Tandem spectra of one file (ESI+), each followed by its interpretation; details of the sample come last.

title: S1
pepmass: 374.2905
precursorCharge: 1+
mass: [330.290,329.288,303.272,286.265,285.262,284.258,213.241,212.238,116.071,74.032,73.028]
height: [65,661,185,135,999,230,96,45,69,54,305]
Best ion formula, uncertain: C20H40NO5+. A better scan would help confirm this. Elutes at 7.9 min. Collision energy 35.

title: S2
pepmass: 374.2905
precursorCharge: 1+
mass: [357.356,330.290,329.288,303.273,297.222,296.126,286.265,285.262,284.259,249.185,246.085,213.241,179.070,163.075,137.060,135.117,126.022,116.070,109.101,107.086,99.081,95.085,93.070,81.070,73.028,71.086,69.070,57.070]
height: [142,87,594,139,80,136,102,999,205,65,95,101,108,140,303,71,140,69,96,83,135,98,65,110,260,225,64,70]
Best ion formula, uncertain: C20H40NO5+. A better scan would help confirm this. Elutes at 8.0 min. Collision energy 35.

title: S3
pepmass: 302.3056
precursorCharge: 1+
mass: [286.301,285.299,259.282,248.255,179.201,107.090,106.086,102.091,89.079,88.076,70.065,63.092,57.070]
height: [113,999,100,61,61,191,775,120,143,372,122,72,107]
Composition C18H40NO2+; not identified further. Much of the strong signal is not assigned to this ion. Elutes at 8.0 min. Collision energy 35.

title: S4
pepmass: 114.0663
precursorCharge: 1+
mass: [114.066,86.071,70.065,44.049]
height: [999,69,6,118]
ion: ["C4H8N3O+ precursor","C3H8N3+ (loss of CO)",null,"C2H6N+ (loss of C2H2N2O)"]
Likely formula C4H7N3O ([M+H]+, ion C4H8N3O+). Elutes at 8.0 min. Collision energy 35.
Possible structures for C4H7N3O [M+H]+ (probability): Creatinine, CN1CC(=O)NC1=N, p=0.36 | something else, p=0.64

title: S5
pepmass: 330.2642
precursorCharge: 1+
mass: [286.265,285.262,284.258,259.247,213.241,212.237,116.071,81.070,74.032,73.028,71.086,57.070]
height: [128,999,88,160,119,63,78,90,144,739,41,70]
Composition C18H36NO4+; not identified further. A better scan would help confirm this. Much of the strong signal is not assigned to this ion. Elutes at 7.9 min. Collision energy 35.

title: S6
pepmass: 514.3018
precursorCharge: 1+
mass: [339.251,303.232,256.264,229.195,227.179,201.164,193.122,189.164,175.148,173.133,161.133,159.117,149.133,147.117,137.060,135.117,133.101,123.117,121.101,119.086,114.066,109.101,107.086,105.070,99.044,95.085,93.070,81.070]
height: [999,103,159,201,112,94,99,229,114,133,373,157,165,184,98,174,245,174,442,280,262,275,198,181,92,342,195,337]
Fragments with one fitting formula: 173.133 C13H17+, 161.133 C12H17+, 159.117 C12H15+, 149.133 C11H17+, 147.117 C11H15+, 135.117 C10H15+, 133.101 C10H13+, 123.117 C9H15+, 121.101 C9H13+, 119.086 C9H11+, 114.066 C4H8N3O+, 109.101 C8H13+, 107.086 C8H11+, 105.070 C8H9+, 99.044 C5H7O2+, 95.085 C7H11+, 93.070 C7H9+, 81.070 C6H9+. No formula scored well. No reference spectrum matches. Elutes at 7.9 min. Collision energy 35.

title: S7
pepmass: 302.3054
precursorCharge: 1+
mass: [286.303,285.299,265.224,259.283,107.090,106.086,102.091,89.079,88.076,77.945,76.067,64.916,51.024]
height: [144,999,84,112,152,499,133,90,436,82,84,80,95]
Composition C18H40NO2+; not identified further. Much of the strong signal is not assigned to this ion. Elutes at 8.0 min. Collision energy 35.

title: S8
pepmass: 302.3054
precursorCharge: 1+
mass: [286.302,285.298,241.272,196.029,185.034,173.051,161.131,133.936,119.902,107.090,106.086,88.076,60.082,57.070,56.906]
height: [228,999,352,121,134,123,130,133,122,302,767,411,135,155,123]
Best ion formula, uncertain: C18H40NO2+. Much of the strong signal is not assigned to this ion. Elutes at 8.0 min. Collision energy 35.

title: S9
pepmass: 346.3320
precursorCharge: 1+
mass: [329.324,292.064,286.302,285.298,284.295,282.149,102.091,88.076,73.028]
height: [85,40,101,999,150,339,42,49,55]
Composition C20H44NO3+; not identified further. A better scan would help confirm this. Much of the strong signal is not assigned to this ion. Elutes at 8.0 min. Collision energy 35.

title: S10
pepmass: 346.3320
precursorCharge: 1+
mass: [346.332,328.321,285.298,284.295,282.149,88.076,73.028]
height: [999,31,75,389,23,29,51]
ion: ["C20H44NO3+ precursor","C20H42NO2+ (loss of H2O)",null,"C18H38NO+ (loss of C2H6O2)",null,"C4H10NO+","C3H5O2+"]
[M+H]+ of C20H43NO3; probably 2-[2-(2-hydroxyethoxy)ethyl-tetradecylamino]ethanol, CCCCCCCCCCCCCCN(CCO)CCOCCO or a near isomer. Elutes at 8.0 min. Collision energy 35.
Possible structures for C20H43NO3 [M+H]+ (probability): 2-[2-(2-hydroxyethoxy)ethyl-tetradecylamino]ethanol, CCCCCCCCCCCCCCN(CCO)CCOCCO, p=0.71 | something else, p=0.29

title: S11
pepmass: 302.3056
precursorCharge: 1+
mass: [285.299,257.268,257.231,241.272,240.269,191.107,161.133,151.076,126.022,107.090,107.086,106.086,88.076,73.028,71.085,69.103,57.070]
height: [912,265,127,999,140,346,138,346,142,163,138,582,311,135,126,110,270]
Composition C18H40NO2+; not identified further. Much of the strong signal is not assigned to this ion. Elutes at 8.0 min. Collision energy 35.

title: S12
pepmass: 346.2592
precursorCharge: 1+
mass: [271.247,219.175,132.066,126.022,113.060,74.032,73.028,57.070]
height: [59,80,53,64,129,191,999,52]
ion: [null,"C15H23O+","C5H10NO3+",null,"C6H9O2+",null,"C3H5O2+","C4H9+"]
Best ion formula, uncertain: C18H36NO5+. Elutes at 7.9 min. Collision energy 35.
Possible structures for C18H36NO5 [M]+ (probability): CCCCCCCCCCCC[N+](CCO)(CC(=O)O)CC(=O)O (in silico), p=0.12 | something else, p=0.88

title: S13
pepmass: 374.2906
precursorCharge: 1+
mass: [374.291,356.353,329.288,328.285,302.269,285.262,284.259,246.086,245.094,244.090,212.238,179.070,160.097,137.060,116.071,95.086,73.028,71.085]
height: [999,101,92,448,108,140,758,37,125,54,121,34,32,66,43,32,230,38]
ion: ["C20H40NO5+ precursor",null,null,"C19H38NO3+ (loss of CH2O2)","C17H36NO3+ (loss of C3H4O2)",null,"C17H34NO2+ (loss of C3H6O3)",null,null,null,"C14H30N+","C10H11O3+","C7H14NO3+","C8H9O2+","C5H10NO2+","C7H11+","C3H5O2+","C5H11+"]
Best ion formula, uncertain: C20H40NO5+. Elutes at 8.0 min. Collision energy 35.

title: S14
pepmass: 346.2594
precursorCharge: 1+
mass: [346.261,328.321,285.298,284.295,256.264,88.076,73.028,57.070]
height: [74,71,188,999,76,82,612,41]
Best ion formula, uncertain: C18H36NO5+. A better scan would help confirm this. Elutes at 8.0 min. Collision energy 35.

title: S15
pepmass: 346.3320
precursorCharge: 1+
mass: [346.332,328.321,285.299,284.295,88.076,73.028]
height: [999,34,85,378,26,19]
ion: ["C20H44NO3+ precursor","C20H42NO2+ (loss of H2O)",null,"C18H38NO+ (loss of C2H6O2)","C4H10NO+","C3H5O2+"]
Tentatively 2-[2-(2-hydroxyethoxy)ethyl-tetradecylamino]ethanol, CCCCCCCCCCCCCCN(CCO)CCOCCO or a related isomer (C20H43NO3, [M+H]+). Elutes at 8.0 min. Collision energy 35.
Possible structures for C20H43NO3 [M+H]+ (probability): 2-[2-(2-hydroxyethoxy)ethyl-tetradecylamino]ethanol, CCCCCCCCCCCCCCN(CCO)CCOCCO, p=0.64 | something else, p=0.36

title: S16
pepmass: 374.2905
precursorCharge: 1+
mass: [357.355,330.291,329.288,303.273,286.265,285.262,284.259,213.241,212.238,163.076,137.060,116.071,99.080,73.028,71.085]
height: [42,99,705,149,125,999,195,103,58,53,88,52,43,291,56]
Best ion formula, uncertain: C20H40NO5+. A better scan would help confirm this. Elutes at 7.9 min. Collision energy 35.

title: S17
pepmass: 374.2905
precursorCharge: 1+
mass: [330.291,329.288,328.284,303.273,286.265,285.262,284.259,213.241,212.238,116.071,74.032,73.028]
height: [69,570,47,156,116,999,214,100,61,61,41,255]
Best ion formula, uncertain: C20H40NO5+. A better scan would help confirm this. Elutes at 7.9 min. Collision energy 35.

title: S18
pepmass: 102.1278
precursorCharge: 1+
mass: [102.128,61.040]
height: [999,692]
Composition C6H16N+; not identified further. Elutes at 7.9 min. Collision energy 35.

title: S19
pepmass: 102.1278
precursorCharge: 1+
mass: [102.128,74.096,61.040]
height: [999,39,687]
Composition C6H16N+; not identified further. Elutes at 8.0 min. Collision energy 35.

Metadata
Mass spectrometer: Thermo Orbitrap Exploris 480
Study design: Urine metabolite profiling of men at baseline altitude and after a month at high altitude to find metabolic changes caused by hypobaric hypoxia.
Run type: pooled QC
Sample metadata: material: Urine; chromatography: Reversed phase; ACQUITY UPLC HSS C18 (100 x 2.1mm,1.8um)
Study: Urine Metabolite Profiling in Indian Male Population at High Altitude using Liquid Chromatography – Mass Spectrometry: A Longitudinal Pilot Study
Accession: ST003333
